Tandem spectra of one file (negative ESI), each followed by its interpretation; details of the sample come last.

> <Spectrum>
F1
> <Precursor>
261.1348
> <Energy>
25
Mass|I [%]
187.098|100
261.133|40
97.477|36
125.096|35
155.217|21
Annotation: Ion formula C12H21O6-; adduct and structure open. Elutes at 258 s.
Peaks: 261.133: C12H21O6- precursor; 187.098: C9H15O4- (loss of C3H6O2)

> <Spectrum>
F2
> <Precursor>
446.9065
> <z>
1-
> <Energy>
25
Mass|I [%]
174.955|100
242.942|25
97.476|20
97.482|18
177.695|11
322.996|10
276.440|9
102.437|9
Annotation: Likely inorganic or metal-containing ion. This scan alone may not settle the call. Elutes at 259 s.

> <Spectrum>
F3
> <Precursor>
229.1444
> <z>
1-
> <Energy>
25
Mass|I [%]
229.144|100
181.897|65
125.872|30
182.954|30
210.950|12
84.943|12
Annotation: Ion formula probably C12H21O4-. This scan alone may not settle the call. Much of the strong signal is not assigned to this ion. Elutes at 261 s.

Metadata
Species: Homo sapiens
Instrument: Thermo Q Exactive Orbitrap
Sample: blank or medium control
Study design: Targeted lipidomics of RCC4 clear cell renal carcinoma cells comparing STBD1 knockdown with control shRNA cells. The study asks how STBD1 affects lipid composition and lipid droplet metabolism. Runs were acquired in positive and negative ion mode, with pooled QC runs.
Medium: DMEM with 10% fetal bovine serum
Method: negative ion mode
Extract: methanol-chloroform lipid extraction
Strain: RCC4
Genotype: control shRNA (shNC)
Material: renal cancer cells
Title: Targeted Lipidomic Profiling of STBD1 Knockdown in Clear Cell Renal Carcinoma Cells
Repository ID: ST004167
